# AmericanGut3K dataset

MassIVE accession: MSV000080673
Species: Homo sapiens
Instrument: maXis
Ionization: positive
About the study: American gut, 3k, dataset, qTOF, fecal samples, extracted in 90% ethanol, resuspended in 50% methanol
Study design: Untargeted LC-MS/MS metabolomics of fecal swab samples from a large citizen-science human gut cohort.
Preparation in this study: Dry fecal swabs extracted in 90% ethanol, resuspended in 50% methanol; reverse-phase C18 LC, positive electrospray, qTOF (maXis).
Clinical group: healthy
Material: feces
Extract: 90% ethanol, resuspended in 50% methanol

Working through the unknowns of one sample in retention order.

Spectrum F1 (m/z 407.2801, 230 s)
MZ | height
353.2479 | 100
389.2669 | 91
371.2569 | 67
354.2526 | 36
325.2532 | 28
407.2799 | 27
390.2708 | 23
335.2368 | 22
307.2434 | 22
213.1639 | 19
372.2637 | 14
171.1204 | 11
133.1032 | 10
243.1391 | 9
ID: The ion is C24H39O5+. A better scan would help confirm this.

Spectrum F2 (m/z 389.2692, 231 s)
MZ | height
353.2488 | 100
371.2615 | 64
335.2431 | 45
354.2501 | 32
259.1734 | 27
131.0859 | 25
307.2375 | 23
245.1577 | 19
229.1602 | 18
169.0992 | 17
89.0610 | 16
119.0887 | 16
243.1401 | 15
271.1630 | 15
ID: The ion is C24H37O4+. Possibly formed in the source.

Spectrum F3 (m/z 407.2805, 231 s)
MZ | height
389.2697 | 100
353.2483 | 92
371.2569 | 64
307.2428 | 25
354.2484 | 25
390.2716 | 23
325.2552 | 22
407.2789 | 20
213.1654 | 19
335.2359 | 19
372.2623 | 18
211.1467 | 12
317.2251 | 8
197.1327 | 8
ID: [M+H]+ of C24H38O5; probably 3-alpha-7-beta-12-keto, CC(CCC(=O)O)C1CCC2C3C(O)CC4CC(O)CCC4(C)C3CC(=O)C12C or a near isomer. Class: Steroids and steroid derivatives. A better scan would help confirm this. Estimated probability 0.80.
Candidates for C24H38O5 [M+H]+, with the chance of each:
3-alpha-7-beta-12-keto, CC(CCC(=O)O)C1CCC2C3C(O)CC4CC(O)CCC4(C)C3CC(=O)C12C: 0.38
3alpha,12beta-Dihydroxy-11-oxo-5beta-cholan-24-oic Acid, CC(CCC(=O)O)C1CCC2C3CCC4CC(O)CCC4(C)C3C(=O)C(O)C12C: 0.07
CC(CCC(=O)O)C1CC(=O)C2C3CCC4CC(O)CCC4(C)C3CC(O)C12C: 0.03
not listed: 0.52
Peaks:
197.1327 C15H17+
213.1654 C16H21+
307.2428 C23H31+
325.2552 C23H33O+ loss of CH6O4
353.2483 C24H33O2+ loss of 3 H2O
389.2697 C24H37O4+ loss of H2O
407.2789 C24H39O5+ (precursor)

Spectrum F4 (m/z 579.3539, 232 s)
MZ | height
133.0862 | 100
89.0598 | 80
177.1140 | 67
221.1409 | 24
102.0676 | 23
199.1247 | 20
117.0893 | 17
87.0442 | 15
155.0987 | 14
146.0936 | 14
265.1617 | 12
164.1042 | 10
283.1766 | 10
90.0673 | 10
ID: Best ion formula, uncertain: C32H51O9+. A better scan would help confirm this. Estimated probability 0.86.
Peaks:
87.0442 C4H7O2+
283.1766 C12H27O7+

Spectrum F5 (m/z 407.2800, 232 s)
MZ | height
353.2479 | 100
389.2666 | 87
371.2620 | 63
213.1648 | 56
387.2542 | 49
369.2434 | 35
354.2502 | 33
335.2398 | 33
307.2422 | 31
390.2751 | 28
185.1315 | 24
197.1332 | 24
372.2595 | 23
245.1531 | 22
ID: Tentatively 3-alpha-7-beta-12-keto, CC(CCC(=O)O)C1CCC2C3C(O)CC4CC(O)CCC4(C)C3CC(=O)C12C (C24H38O5, [M+H]+).

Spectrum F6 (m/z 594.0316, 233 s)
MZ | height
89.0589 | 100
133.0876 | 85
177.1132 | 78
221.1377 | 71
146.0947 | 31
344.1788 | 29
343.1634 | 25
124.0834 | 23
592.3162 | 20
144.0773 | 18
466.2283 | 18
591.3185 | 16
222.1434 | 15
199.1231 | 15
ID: Best ion formula, uncertain: C25H20BrF3N3O4S+. Another ion of the same compound would help confirm this.

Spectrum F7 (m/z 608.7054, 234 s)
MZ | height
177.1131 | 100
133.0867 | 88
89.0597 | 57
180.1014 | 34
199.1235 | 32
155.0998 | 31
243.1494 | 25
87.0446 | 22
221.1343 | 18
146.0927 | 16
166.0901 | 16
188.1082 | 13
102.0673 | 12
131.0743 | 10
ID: Small ions: 133.0867 C6H13O3+, 89.0597 C4H9O2+, 87.0446 C4H7O2+.

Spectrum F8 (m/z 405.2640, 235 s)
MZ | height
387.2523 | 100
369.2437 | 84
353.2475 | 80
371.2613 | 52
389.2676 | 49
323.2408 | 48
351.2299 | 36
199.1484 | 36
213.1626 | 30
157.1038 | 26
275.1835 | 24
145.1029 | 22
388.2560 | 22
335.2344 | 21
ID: Likely formula C24H36O5 ([M+H]+, ion C24H37O5+).

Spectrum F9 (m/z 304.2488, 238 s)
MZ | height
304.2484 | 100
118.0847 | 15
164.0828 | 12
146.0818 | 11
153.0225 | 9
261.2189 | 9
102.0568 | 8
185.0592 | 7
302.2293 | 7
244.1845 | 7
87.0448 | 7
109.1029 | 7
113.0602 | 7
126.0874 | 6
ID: Best ion formula, uncertain: C16H34NO4+. A better scan would help confirm this.

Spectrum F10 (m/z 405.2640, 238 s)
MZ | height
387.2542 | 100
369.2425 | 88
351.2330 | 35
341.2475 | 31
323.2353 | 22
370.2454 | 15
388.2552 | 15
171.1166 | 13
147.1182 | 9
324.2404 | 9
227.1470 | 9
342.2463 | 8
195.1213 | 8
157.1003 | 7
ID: Likely formula C24H36O5 ([M+H]+, ion C24H37O5+). Estimated probability 0.94.
Candidates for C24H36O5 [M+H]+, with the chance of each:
7beta-hydroxy-3,12-dioxo-5beta-cholan-24-oate, CC(CCC(=O)O)C1CCC2C3C(O)CC4CC(=O)CCC4(C)C3CC(=O)C12C: 0.19
3alpha-Hydroxy-1,7-dioxo-5beta-cholan-24-oic Acid, CC(CCC(=O)O)C1CCC2C3C(=O)CC4CC(O)CC(=O)C4(C)C3CCC12C: 0.05
6,7-diketolithocholic acid, CC(CCC(=O)O)C1CCC2C3C(=O)C(=O)C4CC(O)CCC4(C)C3CCC12C: 0.05
2beta,3beta-Dihydroxy-6-oxo-5alpha-chol-7-en-24-oic acid, CC(CCC(=O)O)C1CCC2C3=CC(=O)C4CC(O)C(O)CC4(C)C3CCC21C: 0.03
not listed: 0.68
Peaks:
147.1182 C11H15+
171.1166 C13H15+
341.2475 C23H33O2+ loss of CH2O2 + H2O
351.2330 C24H31O2+ loss of 3 H2O
369.2425 C24H33O3+ loss of 2 H2O
387.2542 C24H35O4+ loss of H2O

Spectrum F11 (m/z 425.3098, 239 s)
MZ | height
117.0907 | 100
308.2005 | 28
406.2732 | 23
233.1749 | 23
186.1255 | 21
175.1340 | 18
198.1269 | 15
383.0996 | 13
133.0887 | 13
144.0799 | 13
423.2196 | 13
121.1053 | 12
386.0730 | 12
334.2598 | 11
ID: [M+H]+ of C21H44O8, probably PPG (7), CC(O)COC(C)COC(C)COC(C)COC(C)COC(C)COC(C)CO.

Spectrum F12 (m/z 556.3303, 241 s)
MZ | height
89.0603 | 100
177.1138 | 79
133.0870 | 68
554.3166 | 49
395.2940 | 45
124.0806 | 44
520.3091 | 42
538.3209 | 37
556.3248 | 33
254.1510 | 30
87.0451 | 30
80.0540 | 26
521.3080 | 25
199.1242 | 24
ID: Best ion formula, uncertain: C32H46NO7+. A better scan would help confirm this. Estimated probability 0.80.
Peaks:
87.0451 C4H7O2+
254.1510 C14H22O4+•
395.2940 C27H39O2+
520.3091 C32H42NO5+ loss of 2 H2O
538.3209 C32H44NO6+ loss of H2O
556.3248 C32H46NO7+ (precursor)

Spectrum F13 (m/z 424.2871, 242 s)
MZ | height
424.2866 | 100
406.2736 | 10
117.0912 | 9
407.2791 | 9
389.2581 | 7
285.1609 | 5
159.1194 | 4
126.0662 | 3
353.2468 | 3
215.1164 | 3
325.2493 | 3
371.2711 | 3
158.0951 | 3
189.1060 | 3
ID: Small ions: 126.0662 C5H8N3O+.

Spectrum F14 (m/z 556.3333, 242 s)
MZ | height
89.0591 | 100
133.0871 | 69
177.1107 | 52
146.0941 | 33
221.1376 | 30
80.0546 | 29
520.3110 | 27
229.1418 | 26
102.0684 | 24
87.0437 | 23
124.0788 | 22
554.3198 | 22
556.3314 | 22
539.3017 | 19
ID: Best ion formula, uncertain: C29H50NO7S+. A better scan would help confirm this. Estimated probability 0.53.
Peaks:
87.0437 C4H7O2+
520.3110 C29H46NO5S+ loss of 2 H2O
556.3314 C29H50NO7S+ (precursor)

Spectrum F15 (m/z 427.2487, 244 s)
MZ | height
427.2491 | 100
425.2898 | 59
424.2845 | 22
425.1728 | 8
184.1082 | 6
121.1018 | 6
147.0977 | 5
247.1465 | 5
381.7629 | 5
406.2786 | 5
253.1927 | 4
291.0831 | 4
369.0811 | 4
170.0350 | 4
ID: Best ion formula, uncertain: C26H35O5+. A better scan would help confirm this.

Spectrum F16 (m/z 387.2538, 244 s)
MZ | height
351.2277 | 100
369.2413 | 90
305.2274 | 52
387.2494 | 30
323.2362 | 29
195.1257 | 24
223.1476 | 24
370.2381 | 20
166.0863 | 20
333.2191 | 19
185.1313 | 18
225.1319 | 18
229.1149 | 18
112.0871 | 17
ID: The ion is C24H35O4+. Possibly formed in the source.

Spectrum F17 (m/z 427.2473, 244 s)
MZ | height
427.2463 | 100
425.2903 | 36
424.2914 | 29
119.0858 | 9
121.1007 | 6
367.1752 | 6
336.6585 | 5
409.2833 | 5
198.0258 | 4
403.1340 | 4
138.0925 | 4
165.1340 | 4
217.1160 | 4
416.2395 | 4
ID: Small ions: 138.0925 C8H12NO+, 121.1007 C9H13+, 119.0858 C9H11+.

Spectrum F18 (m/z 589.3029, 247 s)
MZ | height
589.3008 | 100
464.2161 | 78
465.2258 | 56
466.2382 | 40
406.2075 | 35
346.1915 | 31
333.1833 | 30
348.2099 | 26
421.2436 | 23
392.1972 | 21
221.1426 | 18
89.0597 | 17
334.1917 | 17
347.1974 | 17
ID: Likely formula C33H40N4O6 ([M+H]+, ion C33H41N4O6+). A better scan would help confirm this. Estimated probability 0.70.
Peaks:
221.1426 C13H19NO2+•
333.1833 C18H25N2O4+
334.1917 C21H24N3O+
346.1915 C22H24N3O+
347.1974 C19H27N2O4+
392.1972 C23H26N3O3+
406.2075 C28H26N2O+•
421.2436 C21H33N4O5+
465.2258 C28H33O6+
466.2382 C31H32NO3+
589.3008 C33H41N4O6+ (precursor)

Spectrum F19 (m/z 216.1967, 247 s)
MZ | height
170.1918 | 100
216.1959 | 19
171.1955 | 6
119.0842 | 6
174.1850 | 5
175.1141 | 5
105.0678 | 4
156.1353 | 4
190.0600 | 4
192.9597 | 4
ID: Precursor loses CH2O2 to 170.1918. Tentative formulas, best first: C12H26NO2+ (45% of fragment height). Top candidate: [M+H]+ of C12H25NO2. Assuming C12H26NO2+: fragment formulas: 174.1850 C10H24NO+, 170.1918 C11H24N+.

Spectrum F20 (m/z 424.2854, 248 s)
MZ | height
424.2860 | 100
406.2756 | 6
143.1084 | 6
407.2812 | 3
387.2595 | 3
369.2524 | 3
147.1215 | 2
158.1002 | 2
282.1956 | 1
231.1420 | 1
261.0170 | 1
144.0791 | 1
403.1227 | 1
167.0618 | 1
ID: Best ion formula, uncertain: C27H38NO3+.

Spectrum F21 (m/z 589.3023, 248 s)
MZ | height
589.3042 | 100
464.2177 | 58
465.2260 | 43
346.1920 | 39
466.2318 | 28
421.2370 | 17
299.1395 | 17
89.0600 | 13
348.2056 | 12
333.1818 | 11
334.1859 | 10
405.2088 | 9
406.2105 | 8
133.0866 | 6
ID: Best ion formula, uncertain: C33H41N4O6+. Class: Tetrapyrroles and derivatives. Estimated probability 0.61.
Candidates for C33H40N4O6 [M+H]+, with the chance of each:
C=CC1=C(C)C(CC2=NC(=Cc3[nH]c(CC4NC(=O)C(C)=C4CC)c(C)c3CCC(=O)O)C(CCC(=O)O)=C2C)NC1=O: 0.14
CCC1=C(C)C(=Cc2[nH]c(Cc3[nH]c(C=C4NC(=O)C(C)=C4CC)c(C)c3CCC(=O)O)c(CCC(=O)O)c2C)NC1=O: 0.10
CCC1=C(C)C(C=c2[nH]c(=Cc3[nH]c(CC4NC(=O)C(C)=C4CC)c(C)c3CCC(=O)O)c(CCC(=O)O)c2C)=NC1=O: 0.06
CCC1=C(C)C(=O)N=C1C=c1[nH]c(=Cc2[nH]c(CC3NC(=O)C(CC)=C3C)c(C)c2CCC(=O)O)c(CCC(=O)O)c1C: 0.04
not listed: 0.66
Peaks:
299.1395 C17H19N2O3+
333.1818 C18H25N2O4+
346.1920 C22H24N3O+
348.2056 C19H28N2O4+•
405.2088 C26H29O4+
406.2105 C21H30N2O6+•
464.2177 C26H30N3O5+
465.2260 C28H33O6+
589.3042 C33H41N4O6+ (precursor)

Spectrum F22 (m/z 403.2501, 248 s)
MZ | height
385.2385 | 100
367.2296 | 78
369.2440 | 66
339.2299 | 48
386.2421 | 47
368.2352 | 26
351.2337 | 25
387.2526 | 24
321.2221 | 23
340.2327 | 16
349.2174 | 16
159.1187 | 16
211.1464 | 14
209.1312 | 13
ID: Likely formula C24H34O5 ([M+H]+, ion C24H35O5+).

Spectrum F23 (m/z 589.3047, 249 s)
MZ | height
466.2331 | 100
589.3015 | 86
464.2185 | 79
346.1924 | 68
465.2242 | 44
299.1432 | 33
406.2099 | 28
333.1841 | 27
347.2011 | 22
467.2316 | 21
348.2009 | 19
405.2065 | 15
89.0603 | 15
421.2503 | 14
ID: Best ion formula, uncertain: C33H41N4O6+. A better scan would help confirm this. Estimated probability 0.83.
Peaks:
299.1432 C22H19O+
346.1924 C22H24N3O+
347.2011 C24H27O2+
405.2065 C26H29O4+
406.2099 C21H30N2O6+•
421.2503 C26H33N2O3+
464.2185 C26H30N3O5+
466.2331 C26H32N3O5+
589.3015 C33H41N4O6+ (precursor)

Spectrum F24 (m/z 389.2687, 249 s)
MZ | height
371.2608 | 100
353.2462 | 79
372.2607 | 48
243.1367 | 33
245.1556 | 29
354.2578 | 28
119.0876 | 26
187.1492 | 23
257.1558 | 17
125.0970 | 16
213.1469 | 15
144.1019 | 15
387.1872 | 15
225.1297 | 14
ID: Small ions: 125.0970 C8H13O+.

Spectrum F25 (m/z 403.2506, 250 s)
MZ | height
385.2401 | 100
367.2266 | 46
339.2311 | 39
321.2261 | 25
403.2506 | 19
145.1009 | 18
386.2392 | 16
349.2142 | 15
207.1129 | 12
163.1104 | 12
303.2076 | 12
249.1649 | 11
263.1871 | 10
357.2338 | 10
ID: Best ion formula, uncertain: C24H35O5+. Estimated probability 0.86.
Candidates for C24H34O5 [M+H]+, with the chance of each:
Dehydrocholic acid, CC(CCC(=O)O)C1CCC2C3C(=O)CC4CC(=O)CCC4(C)C3CC(=O)C12C: 0.07
CC(CCC(=O)O)C1CCC2C3CCC4=C(O)C(=O)CCC4(C)C3CC(=O)C12C: 0.06
CC(CCC(=O)O)C1CCC2C3CC(=O)C4CC(=O)CCC4(C)C3CC(=O)C12C: 0.06
not listed: 0.81
Peaks:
145.1009 C11H13+
263.1871 C13H27O5+
339.2311 C23H31O2+ loss of CH2O2 + H2O
367.2266 C24H31O3+ loss of 2 H2O
385.2401 C24H33O4+ loss of H2O
403.2506 C24H35O5+ (precursor)

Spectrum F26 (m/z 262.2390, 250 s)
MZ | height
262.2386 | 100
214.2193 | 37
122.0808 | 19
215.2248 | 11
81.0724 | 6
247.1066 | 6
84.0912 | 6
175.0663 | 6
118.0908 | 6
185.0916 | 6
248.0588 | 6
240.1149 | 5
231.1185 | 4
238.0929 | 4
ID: Best ion formula, uncertain: C14H32NO3+. A better scan would help confirm this.

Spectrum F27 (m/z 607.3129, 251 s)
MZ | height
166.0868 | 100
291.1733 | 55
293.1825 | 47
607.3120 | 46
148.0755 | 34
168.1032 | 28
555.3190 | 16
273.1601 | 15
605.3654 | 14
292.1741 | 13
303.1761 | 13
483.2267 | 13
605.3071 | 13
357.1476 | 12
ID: Likely formula C33H42N4O7 ([M+H]+, ion C33H43N4O7+). A better scan would help confirm this. Estimated probability 0.88.
Peaks:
148.0755 C9H10NO+
166.0868 C9H12NO2+
168.1032 C9H14NO2+
273.1601 C16H21N2O2+
291.1733 C19H21N3+•
293.1825 C11H25N4O5+
303.1761 C22H23O+
607.3120 C33H43N4O7+ (precursor)

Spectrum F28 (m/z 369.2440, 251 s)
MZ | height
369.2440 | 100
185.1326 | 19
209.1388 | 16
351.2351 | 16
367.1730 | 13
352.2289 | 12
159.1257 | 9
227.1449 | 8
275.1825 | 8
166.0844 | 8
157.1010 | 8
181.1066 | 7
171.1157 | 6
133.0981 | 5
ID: The ion is C24H33O3+. A better scan would help confirm this.

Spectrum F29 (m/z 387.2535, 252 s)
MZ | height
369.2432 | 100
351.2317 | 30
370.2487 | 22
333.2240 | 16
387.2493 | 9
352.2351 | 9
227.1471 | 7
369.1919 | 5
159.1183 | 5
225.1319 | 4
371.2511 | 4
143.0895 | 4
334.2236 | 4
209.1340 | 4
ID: The ion is C24H35O4+. A better scan would help confirm this. Estimated probability 0.98.
Candidates, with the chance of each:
3alpha-Hydroxy-12-oxo-5beta-chola-7,9(11)-dien-24-oic Acid, CC(CCC(=O)O)C1CCC2C3=CCC4CC(O)CCC4(C)C3=CC(=O)C21C as [M+H]+: 0.04
3,12-Dioxo-5beta-chol-14-en-24-oic Acid, CC(CCC(=O)O)C1CC=C2C3CCC4CC(=O)CCC4(C)C3CC(=O)C21C as [M+H]+: 0.04
3a-7,12-diketo-cholanic-acid, CC(CCC(=O)O)C1CCC2C3C(=O)CC4CC(O)CCC4(C)C3CC(=O)C12C as [M+H-H2O]+: 0.04
not listed: 0.88
Peaks:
159.1183 C12H15+
333.2240 C24H29O+ loss of 3 H2O
351.2317 C24H31O2+ loss of 2 H2O
369.2432 C24H33O3+ loss of H2O
